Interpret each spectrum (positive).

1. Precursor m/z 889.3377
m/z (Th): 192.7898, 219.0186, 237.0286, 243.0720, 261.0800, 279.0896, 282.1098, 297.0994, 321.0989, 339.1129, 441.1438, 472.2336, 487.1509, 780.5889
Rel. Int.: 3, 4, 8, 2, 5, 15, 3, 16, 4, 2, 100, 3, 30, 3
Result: Best ion formula, uncertain: C40H57O22+. This ion alone may not settle the call. Eluted at 88 s.

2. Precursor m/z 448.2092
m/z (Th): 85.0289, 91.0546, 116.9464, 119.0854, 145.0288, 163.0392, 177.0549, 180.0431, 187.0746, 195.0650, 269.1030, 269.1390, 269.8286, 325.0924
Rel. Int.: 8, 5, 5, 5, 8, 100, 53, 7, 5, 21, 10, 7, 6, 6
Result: Low-mass fragments fit 91.0546 C7H7+, 85.0289 C4H5O2+. Eluted at 112 s.

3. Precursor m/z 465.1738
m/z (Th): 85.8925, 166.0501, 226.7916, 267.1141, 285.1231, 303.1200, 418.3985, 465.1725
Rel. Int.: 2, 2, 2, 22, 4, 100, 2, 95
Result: Losses from the precursor: C6H10O5 to 303.1200. Best ion formula, uncertain: C21H30NaO10+. A better scan would help confirm this. Eluted at 118 s.

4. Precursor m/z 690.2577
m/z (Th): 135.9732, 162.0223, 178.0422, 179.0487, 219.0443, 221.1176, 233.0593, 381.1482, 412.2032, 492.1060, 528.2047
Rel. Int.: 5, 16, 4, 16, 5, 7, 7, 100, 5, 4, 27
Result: Losses from the precursor: C6H10O5 to 528.2047. Candidate ion formulas, none certain: C36H41N3O9P+ (94% of fragment height). Eluted at 120 s.

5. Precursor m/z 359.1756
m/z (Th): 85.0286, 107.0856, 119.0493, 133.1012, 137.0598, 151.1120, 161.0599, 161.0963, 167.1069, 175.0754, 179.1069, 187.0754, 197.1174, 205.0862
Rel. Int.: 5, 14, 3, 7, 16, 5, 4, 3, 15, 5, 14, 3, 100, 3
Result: Low-mass fragments fit 151.1120 C10H15O+, 133.1012 C10H13+, 107.0856 C8H11+. Candidate ion formulas, none certain: C15H27N4O4S+ (100% of fragment height). Eluted at 132 s.

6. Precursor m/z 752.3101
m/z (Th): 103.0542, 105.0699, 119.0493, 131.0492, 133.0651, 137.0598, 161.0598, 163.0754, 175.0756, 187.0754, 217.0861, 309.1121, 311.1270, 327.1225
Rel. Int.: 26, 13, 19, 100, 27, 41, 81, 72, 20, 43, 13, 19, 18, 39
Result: Ion C36H50NO16+, likely [M+NH4]+ of C36H46O16; structure open. Likely class: Lignan glycosides. Eluted at 139 s.

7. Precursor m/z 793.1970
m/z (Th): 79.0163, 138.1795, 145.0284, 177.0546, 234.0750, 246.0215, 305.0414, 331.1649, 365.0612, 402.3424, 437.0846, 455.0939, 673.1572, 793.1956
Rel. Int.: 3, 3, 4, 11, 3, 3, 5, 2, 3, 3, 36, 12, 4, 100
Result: [M+Na]+ of C37H38O18; a weak lead is 6'''-Feruloylsaponarin, COc1cc(C=CC(=O)OCC2OC(Oc3cc4oc(-c5ccc(O)cc5)cc(=O)c4c(O)c3C3OC(CO)C(O)C(O)C3O)C(O)C(O)C2O)ccc1O or something close to it. Likely class: Flavonoids. Eluted at 159 s.
Possible structures for C37H38O18 [M+Na]+ (probability): 2''-O-(6-feruloylglucosyl)isovitexin, COc1cc(C=CC(=O)OCC2OC(OC3C(c4c(O)cc5oc(-c6ccc(O)cc6)cc(=O)c5c4O)OC(CO)C(O)C3O)C(O)C(O)C2O)ccc1O 27%; 6'''-Feruloylsaponarin, COc1cc(C=CC(=O)OCC2OC(Oc3cc4oc(-c5ccc(O)cc5)cc(=O)c4c(O)c3C3OC(CO)C(O)C(O)C3O)C(O)C(O)C2O)ccc1O 12%; something else 61%

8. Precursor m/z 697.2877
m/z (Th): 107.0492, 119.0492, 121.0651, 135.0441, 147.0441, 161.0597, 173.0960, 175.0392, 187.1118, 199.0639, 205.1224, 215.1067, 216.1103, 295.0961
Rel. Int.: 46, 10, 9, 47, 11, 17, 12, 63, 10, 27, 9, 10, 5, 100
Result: Low-mass fragments fit 121.0651 C8H9O+, 107.0492 C7H7O+. Eluted at 168 s.

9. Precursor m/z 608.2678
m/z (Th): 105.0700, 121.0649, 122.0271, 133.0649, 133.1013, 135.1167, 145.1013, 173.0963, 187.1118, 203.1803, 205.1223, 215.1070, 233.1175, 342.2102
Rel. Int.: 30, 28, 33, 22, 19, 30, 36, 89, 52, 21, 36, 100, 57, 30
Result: Best ion formula, uncertain: C30H42NO12+. This ion alone may not settle the call. Eluted at 175 s.

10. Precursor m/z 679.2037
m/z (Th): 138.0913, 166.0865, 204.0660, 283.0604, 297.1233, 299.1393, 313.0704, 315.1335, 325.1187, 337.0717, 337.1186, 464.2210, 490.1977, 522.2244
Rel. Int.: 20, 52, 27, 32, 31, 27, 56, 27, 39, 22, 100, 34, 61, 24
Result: Low-mass fragments fit 138.0913 C8H12NO+. Eluted at 176 s.

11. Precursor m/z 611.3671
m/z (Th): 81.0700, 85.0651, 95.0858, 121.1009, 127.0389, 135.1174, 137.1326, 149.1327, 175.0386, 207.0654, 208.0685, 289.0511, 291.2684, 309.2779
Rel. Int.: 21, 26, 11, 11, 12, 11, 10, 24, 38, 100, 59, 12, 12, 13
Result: Low-mass fragments fit 149.1327 C11H17+, 137.1326 C10H17+, 135.1174 C10H15+, 127.0389 C6H7O3+, 121.1009 C9H13+, 95.0858 C7H11+, 85.0651 C5H9O+, 81.0700 C6H9+. Eluted at 186 s.

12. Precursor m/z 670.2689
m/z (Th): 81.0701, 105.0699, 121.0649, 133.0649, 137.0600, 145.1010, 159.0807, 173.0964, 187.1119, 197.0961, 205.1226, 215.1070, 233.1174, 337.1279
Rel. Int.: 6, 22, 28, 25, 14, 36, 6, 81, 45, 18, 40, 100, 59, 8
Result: Low-mass fragments fit 145.1010 C11H13+, 121.0649 C8H9O+, 105.0699 C8H9+, 81.0701 C6H9+. Candidate ion formulas, none certain: C24H49NO18P+ (98% of fragment height); C31H44NO15+ (98% of fragment height); C29H45NNaO15+ (98% of fragment height). Eluted at 199 s.

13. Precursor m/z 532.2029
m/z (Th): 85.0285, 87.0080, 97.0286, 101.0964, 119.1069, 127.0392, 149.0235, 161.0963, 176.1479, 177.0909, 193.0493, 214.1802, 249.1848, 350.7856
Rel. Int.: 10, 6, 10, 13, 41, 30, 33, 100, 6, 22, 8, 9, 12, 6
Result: Ion C23H34NO13+, likely [M+NH4]+ of C23H30O13; structure open. A better scan would help confirm this. Eluted at 215 s.

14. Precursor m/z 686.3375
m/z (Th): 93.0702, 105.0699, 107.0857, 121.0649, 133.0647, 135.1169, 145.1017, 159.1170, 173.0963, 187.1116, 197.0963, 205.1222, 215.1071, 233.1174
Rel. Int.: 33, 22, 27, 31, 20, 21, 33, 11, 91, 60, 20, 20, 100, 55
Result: Low-mass fragments fit 159.1170 C12H15+, 145.1017 C11H13+, 135.1169 C10H15+, 121.0649 C8H9O+, 107.0857 C8H11+, 105.0699 C8H9+, 93.0702 C7H9+. Candidate ion formulas, none certain: C33H52NO14+ (97% of fragment height). Eluted at 225 s.

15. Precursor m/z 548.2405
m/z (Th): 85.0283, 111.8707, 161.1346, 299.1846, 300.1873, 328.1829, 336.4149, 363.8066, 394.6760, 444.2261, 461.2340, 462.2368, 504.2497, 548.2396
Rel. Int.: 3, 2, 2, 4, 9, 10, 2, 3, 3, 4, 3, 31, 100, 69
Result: Losses from the precursor: CO2 to 504.2497. Candidate ion formulas, none certain: C28H39NO8P+ (79% of fragment height). Eluted at 229 s.

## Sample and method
Source: Cucumis melo
Acquired on: Q Exactive
Study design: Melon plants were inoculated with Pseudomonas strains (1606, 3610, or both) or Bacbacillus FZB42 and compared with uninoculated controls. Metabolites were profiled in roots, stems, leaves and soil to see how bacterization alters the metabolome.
Material: leaf 4
Treatment: Bacillus FZB42
Study: bacterized plants
